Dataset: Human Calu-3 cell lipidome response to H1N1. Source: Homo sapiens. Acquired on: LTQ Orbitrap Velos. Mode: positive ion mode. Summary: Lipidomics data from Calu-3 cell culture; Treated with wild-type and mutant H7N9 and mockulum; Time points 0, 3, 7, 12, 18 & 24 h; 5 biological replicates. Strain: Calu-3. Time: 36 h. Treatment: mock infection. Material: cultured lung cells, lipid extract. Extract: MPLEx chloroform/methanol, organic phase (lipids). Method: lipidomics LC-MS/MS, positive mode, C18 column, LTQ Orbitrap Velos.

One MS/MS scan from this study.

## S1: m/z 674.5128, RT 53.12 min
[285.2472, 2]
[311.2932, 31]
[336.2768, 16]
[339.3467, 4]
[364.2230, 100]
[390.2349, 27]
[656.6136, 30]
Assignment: Tentative composition C37H73NO7P+.
